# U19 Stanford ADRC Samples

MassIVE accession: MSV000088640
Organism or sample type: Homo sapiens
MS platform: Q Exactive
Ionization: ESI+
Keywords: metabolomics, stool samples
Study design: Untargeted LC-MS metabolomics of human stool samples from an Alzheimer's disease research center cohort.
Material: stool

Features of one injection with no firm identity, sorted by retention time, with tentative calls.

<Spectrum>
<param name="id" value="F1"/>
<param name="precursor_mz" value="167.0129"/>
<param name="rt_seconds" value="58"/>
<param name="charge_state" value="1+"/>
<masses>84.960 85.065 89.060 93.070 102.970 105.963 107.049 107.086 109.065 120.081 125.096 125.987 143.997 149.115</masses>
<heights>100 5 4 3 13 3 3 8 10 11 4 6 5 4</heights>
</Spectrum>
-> Probably not a sample metabolite as such: calcium adduct ion, CaC5H7N2O2+. Confidence 0.54.

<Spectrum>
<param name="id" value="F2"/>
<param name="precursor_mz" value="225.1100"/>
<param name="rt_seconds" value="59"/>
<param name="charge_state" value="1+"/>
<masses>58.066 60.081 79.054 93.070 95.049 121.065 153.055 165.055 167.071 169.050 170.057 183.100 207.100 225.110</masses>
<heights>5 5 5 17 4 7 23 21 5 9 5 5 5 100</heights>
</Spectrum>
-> Ion C10H18NaO4+, likely [M+Na]+ of C10H18O4; structure open.

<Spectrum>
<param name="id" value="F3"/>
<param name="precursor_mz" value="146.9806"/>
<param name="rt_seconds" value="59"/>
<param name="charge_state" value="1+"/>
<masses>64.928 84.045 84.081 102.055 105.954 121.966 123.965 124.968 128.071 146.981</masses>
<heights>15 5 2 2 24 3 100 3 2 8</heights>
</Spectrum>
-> Likely inorganic or metal-containing ion. This scan alone may not settle the call. Confidence 0.78.

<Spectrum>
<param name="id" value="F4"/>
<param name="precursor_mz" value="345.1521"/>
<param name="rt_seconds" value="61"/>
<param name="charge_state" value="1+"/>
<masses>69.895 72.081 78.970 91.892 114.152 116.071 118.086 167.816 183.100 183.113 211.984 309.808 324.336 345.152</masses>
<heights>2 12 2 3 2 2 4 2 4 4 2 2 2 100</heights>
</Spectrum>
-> Precursor loses C6H10O5 to 183.100. Small ions: 118.086 C5H12NO2+, 116.071 C5H10NO2+, 72.081 C4H10N+.

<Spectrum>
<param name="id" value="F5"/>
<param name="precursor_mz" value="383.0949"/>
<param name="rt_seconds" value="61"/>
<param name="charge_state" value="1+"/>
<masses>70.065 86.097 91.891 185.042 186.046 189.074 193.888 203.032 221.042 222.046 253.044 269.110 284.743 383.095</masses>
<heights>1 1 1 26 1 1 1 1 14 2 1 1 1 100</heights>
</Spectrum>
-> [M+Na]+ of C15H20O10; probably Benzoic acid + 1O, 2MeO, O-Hex, COc1cc(C(=O)OC2OC(CO)C(O)C(O)C2O)cc(OC)c1O or a near isomer. Class: Tannins. Confidence 0.79.
Peaks:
  383.095 = precursor
  221.042 = C9H10NaO5+
  185.042 = C6H10NaO5+
Ranked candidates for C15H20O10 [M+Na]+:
  Benzoic acid + 1O, 2MeO, O-Hex, COc1cc(C(=O)OC2OC(CO)C(O)C(O)C2O)cc(OC)c1O (0.13)
  Glucosyringic acid, COc1cc(C(=O)O)cc(OC)c1OC1OC(CO)C(O)C(O)C1O (0.04)
  none of these (0.83)

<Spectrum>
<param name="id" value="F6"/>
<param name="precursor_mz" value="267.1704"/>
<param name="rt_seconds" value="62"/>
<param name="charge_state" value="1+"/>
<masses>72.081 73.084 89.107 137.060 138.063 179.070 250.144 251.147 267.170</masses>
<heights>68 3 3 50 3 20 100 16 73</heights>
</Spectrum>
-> Likely COc1cc(CCC(=O)NCCCCN)ccc1O (C14H22N2O3, [M+H]+). Class: Phenols. Confidence 0.77.
Peaks:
  267.170 = precursor
  250.144 = C14H20NO3+ (NH3 lost)
  179.070 = C10H11O3+ (C4H12N2 lost)
  137.060 = C8H9O2+
  72.081 = C4H10N+
Ranked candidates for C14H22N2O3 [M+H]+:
  COc1cc(CCC(=O)NCCCCN)ccc1O (0.77)
  none of these (0.23)

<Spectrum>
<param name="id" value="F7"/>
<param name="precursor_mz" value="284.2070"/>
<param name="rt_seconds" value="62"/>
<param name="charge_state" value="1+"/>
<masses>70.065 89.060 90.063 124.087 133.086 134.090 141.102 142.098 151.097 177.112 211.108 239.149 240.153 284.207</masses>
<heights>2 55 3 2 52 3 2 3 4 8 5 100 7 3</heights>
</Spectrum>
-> Tentatively 3,6,9,12,15-Pentaoxaheptadecan-1-ol, CCOCCOCCOCCOCCOCCO (C12H26O6, [M+NH4]+). Class: Organooxygen compounds. Confidence 0.54.
Peaks:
  284.207 = precursor
  239.149 = C10H23O6+ (C2H7N lost)
  151.097 = C6H15O4+
  133.086 = C6H13O3+
  89.060 = C4H9O2+
Ranked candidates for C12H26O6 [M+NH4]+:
  3,6,9,12,15-Pentaoxaheptadecan-1-ol, CCOCCOCCOCCOCCOCCO (0.54)
  none of these (0.46)

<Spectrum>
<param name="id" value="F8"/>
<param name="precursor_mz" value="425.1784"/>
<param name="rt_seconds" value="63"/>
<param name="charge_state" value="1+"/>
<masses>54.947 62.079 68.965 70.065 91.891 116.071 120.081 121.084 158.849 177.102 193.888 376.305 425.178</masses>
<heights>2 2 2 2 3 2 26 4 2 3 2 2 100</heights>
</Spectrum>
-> Small ions: 120.081 C8H10N+, 116.071 C5H10NO2+, 70.065 C4H8N+.

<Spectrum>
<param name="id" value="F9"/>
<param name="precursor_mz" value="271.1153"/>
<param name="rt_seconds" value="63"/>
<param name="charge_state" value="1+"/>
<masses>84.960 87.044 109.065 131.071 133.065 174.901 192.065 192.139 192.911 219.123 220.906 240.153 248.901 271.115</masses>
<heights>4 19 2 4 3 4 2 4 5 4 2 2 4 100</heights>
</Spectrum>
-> Small ions: 131.071 C6H11O3+, 109.065 C7H9O+, 87.044 C4H7O2+.

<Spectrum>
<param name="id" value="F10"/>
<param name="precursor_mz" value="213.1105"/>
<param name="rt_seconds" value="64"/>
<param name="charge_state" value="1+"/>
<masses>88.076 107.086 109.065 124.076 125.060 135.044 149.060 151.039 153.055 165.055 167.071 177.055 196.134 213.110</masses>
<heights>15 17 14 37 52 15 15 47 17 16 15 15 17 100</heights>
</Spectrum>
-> Small ions: 167.071 C9H11O3+, 153.055 C8H9O3+, 125.060 C7H9O2+, 109.065 C7H9O+, 107.086 C8H11+, 88.076 C4H10NO+.

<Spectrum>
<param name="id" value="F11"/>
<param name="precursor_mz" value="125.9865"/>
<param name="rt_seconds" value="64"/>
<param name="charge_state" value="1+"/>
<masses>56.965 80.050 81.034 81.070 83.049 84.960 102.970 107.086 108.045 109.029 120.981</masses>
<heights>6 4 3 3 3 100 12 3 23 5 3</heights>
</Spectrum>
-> Probably not a sample metabolite as such: calcium adduct ion, CaC3H4NO2+. Confidence 0.65.

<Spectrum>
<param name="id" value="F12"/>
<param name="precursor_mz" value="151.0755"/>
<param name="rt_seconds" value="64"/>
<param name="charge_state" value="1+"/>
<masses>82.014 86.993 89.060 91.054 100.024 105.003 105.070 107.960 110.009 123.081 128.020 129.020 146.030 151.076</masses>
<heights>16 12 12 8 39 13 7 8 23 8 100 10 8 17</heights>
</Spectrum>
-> Ion C9H11O2+, likely [M+H]+ of C9H10O2; structure open. Much of the strong signal is not assigned to this ion.

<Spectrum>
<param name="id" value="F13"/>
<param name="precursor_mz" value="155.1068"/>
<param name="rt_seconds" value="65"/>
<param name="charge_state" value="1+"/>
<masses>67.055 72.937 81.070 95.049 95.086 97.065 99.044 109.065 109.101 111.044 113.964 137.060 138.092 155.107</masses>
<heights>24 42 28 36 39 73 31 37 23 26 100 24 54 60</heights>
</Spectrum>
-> Ion C9H15O2+, likely [M+H]+ of C9H14O2; structure open. Confidence 0.95.
Peaks:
  155.107 = precursor
  111.044 = C6H7O2+ (C3H8 lost)
  109.101 = C8H13+ (CH2O2 lost)
  109.065 = C7H9O+ (C2H6O lost)
  99.044 = C5H7O2+ (C4H8 lost)
  97.065 = C6H9O+ (C3H6O lost)
  95.086 = C7H11+ (C2H4O2 lost)
  95.049 = C6H7O+ (C3H8O lost)
  81.070 = C6H9+ (C3H6O2 lost)
  67.055 = C5H7+ (C4H8O2 lost)

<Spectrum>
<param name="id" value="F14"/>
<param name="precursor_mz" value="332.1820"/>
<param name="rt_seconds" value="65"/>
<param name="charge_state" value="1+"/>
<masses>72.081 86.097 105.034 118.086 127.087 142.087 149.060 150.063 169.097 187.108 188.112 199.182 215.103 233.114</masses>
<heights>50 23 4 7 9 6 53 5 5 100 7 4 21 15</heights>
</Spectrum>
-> Tentatively Asp-Val-Val, CC(C)C(NC(=O)C(NC(=O)C(N)CC(=O)O)C(C)C)C(=O)O or a related isomer (C14H25N3O6, [M+H]+). Class: Polypeptides. Confidence 0.61.
Peaks:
  233.114 = C9H17N2O5+ (C5H9NO lost)
  215.103 = C9H15N2O4+
  187.108 = C8H15N2O3+
  169.097 = C8H13N2O2+
  149.060 = C9H9O2+
  142.087 = C7H12NO2+
  127.087 = C6H11N2O+
  118.086 = C5H12NO2+
  105.034 = C7H5O+
  86.097 = C5H12N+
  72.081 = C4H10N+
Ranked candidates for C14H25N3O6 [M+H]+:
  Asp-Val-Val, CC(C)C(NC(=O)C(NC(=O)C(N)CC(=O)O)C(C)C)C(=O)O (0.61)
  none of these (0.39)

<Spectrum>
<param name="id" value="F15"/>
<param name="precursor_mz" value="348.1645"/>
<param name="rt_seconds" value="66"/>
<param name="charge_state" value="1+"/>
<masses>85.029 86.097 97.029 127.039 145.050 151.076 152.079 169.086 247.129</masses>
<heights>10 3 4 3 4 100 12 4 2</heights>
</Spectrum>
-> [M+NH4]+ of C15H22O8; probably COc1cc(CCO)ccc1OC1OC(CO)C(O)C(O)C1O or a near isomer. Class: Organooxygen compounds. Confidence 0.80.
Peaks:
  151.076 = C9H11O2+
  85.029 = C4H5O2+
Ranked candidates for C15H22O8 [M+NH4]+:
  COc1cc(CCO)ccc1OC1OC(CO)C(O)C(O)C1O (0.12)
  COc1cc(CCOC2OC(CO)C(O)C(O)C2O)ccc1O (0.08)
  COc1ccc(CCO)cc1OC1OC(CO)C(O)C(O)C1O (in silico) (0.03)
  none of these (0.77)

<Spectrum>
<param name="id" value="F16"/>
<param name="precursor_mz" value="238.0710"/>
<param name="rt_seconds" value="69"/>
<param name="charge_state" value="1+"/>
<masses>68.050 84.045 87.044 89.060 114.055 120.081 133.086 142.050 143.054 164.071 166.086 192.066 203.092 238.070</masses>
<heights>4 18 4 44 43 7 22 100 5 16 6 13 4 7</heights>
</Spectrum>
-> Tentatively O=C(CN1C(=O)CCC1C(=O)O)c1ccco1 (C11H11NO5, [M+H]+). Class: Carboxylic acids and derivatives. Confidence 0.67.
Peaks:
  238.070 = precursor
  192.066 = C10H10NO3+ (CH2O2 lost)
  166.086 = C9H12NO2+ (C2O3 lost)
  164.071 = C9H10NO2+ (C2H2O3 lost)
  142.050 = C6H8NO3+ (C5H4O2 lost)
  120.081 = C8H10N+
  114.055 = C5H8NO2+
  84.045 = C4H6NO+
Ranked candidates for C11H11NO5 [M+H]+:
  O=C(CN1C(=O)CCC1C(=O)O)c1ccco1 (0.67)
  none of these (0.33)

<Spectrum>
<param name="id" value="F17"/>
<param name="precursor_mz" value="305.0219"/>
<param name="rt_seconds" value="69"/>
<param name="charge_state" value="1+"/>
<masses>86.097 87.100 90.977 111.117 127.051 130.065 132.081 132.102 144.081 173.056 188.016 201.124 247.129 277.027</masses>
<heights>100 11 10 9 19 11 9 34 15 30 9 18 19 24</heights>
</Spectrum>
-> Probably not a sample metabolite as such: iron adduct ion, FeC12H13N2O4+. This scan alone may not settle the call. Confidence 0.69.

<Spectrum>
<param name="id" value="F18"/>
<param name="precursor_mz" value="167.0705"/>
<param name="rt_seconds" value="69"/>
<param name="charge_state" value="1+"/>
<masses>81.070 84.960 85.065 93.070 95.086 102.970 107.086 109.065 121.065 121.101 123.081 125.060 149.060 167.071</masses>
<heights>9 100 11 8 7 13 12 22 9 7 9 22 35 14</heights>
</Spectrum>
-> Ion C9H11O3+, likely [M+H]+ of C9H10O3; structure open.

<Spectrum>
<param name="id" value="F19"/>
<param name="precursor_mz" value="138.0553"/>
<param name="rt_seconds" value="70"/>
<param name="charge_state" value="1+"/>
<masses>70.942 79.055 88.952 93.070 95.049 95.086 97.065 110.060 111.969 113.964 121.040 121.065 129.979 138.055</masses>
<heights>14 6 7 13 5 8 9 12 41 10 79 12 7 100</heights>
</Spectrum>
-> Tentative composition C7H8NO2+.

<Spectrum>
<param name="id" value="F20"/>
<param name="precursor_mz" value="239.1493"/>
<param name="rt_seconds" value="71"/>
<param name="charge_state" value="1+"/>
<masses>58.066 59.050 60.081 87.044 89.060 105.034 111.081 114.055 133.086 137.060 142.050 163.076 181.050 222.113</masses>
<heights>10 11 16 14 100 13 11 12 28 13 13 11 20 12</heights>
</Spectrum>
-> Tentative composition C10H23O6+. Confidence 0.80.
Peaks:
  137.060 = C8H9O2+
  133.086 = C6H13O3+
  111.081 = C7H11O+
  105.034 = C7H5O+
  89.060 = C4H9O2+
  87.044 = C4H7O2+
  59.050 = C3H7O+
Ranked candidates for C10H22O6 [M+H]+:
  pentaethylene glycol, OCCOCCOCCOCCOCCO (0.43)
  none of these (0.57)

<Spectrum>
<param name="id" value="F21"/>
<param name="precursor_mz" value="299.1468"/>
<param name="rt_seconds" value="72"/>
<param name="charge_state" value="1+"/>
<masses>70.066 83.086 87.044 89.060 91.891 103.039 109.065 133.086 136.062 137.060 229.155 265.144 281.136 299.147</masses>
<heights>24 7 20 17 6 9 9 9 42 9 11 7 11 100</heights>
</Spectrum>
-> Precursor loses H2O to 281.136. Candidate ion formulas, none certain: C11H19N6O4+, score 0.79. The first would be C11H18N6O4 as [M+H]+. Assuming C11H19N6O4+: main product ions: 281.136 C11H17N6O3+, 136.062 C5H6N5+, 133.086 C6H13O3+, 109.065 C7H9O+, 103.039 C4H7O3+, 89.060 C4H9O2+, 87.044 C4H7O2+, 83.086 C6H11+, 70.066 C4H8N+.

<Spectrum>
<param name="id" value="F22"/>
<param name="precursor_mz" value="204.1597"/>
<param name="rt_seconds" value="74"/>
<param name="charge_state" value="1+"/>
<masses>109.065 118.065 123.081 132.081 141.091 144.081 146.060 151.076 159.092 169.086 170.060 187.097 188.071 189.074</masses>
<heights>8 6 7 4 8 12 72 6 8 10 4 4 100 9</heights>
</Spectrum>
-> Tentative composition C10H22NO3+. The call may need more than this one scan. Much of the strong signal is not assigned to this ion.

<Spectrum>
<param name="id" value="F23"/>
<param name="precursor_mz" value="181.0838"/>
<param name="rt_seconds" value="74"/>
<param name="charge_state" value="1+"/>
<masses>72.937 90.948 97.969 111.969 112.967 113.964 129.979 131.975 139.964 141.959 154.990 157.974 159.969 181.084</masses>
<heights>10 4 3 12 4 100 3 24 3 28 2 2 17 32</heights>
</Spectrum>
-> The ion is C8H14NaO3+. This ion alone may not settle the call. Much of the strong signal is not assigned to this ion.

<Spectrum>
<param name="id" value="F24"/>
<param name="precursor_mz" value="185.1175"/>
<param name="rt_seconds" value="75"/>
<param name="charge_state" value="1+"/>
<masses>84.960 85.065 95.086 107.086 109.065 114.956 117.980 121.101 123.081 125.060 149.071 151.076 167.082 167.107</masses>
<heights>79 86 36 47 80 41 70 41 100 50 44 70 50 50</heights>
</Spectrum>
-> Ion C10H17O3+, likely [M+H]+ of C10H16O3; structure open. Confidence 0.75.
Peaks:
  167.107 = C10H15O2+ (H2O lost)
  151.076 = C9H11O2+ (CH6O lost)
  125.060 = C7H9O2+ (C3H8O lost)
  123.081 = C8H11O+ (C2H6O2 lost)
  121.101 = C9H13+ (CH2O2 + H2O lost)
  109.065 = C7H9O+ (C3H8O2 lost)
  107.086 = C8H11+ (C2H6O3 lost)
  95.086 = C7H11+ (C3H6O3 lost)
  85.065 = C5H9O+

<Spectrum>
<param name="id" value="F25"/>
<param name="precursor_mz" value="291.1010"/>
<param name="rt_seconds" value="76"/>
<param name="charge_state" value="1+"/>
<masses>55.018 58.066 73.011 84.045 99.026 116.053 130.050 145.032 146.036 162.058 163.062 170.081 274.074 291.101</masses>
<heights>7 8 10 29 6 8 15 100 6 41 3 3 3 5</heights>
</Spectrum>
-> Tentatively CC=CSCC(NC(=O)CCC(N)C(=O)O)C(=O)O (C11H18N2O5S, [M+H]+). Class: Carboxylic acids and derivatives. Confidence 0.66.
Peaks:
  291.101 = precursor
  162.058 = C6H12NO2S+
  145.032 = C6H9O2S+
  130.050 = C5H8NO3+
  116.053 = C5H10NS+
  99.026 = C5H7S+
  84.045 = C4H6NO+
  73.011 = C3H5S+
  58.066 = C3H8N+
  55.018 = C3H3O+
Ranked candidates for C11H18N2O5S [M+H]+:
  CC=CSCC(NC(=O)CCC(N)C(=O)O)C(=O)O (0.66)
  none of these (0.34)

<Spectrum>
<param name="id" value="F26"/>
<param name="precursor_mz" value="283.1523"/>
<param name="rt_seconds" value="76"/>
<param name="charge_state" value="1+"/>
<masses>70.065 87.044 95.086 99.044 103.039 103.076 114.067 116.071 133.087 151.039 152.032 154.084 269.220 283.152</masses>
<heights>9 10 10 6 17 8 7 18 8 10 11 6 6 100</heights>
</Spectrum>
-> Small ions: 133.087 C6H13O3+, 116.071 C5H10NO2+, 114.067 C4H8N3O+, 103.076 C5H11O2+, 103.039 C4H7O3+, 99.044 C5H7O2+, 95.086 C7H11+, 87.044 C4H7O2+, 70.065 C4H8N+.

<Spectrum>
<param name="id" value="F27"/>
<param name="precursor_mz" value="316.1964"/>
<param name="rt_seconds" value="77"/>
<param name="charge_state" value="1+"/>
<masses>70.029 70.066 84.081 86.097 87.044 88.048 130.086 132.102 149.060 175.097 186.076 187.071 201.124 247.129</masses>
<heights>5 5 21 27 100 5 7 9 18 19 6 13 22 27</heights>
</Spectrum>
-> Tentative composition C12H30NO8+. This ion alone may not settle the call. Confidence 0.58.
Peaks:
  149.060 = C9H9O2+
  132.102 = C6H14NO2+
  130.086 = C6H12NO2+
  87.044 = C4H7O2+
  86.097 = C5H12N+
  84.081 = C5H10N+
  70.066 = C4H8N+
  70.029 = C3H4NO+

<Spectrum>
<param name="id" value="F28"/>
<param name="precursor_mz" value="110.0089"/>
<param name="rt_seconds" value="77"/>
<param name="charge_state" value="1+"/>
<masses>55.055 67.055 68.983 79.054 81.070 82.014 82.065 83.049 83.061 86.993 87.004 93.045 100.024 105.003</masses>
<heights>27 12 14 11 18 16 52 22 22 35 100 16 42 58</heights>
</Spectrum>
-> Probably not a sample metabolite as such: magnesium adduct ion, MgC3H4NO2+. Confidence 0.79.

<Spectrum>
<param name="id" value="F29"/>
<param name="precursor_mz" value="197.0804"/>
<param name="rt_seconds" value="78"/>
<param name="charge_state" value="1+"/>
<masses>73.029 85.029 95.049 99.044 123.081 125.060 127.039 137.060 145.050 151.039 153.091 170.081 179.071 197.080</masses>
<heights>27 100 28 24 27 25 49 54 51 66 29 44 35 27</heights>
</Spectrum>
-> Precursor loses H2O to 179.071, CO2 to 153.091, C2H6O to 151.039, C2H4O2 to 137.060. Candidate ion formulas, none certain: C10H13O4+, score 0.87. The first would be C10H12O4 as [M+H]+. Assuming C10H13O4+: main product ions: 179.071 C10H11O3+, 153.091 C9H13O2+, 151.039 C8H7O3+, 145.050 C6H9O4+, 137.060 C8H9O2+, 127.039 C6H7O3+, 125.060 C7H9O2+, 123.081 C8H11O+, 99.044 C5H7O2+, 95.049 C6H7O+, 85.029 C4H5O2+, 73.029 C3H5O2+.
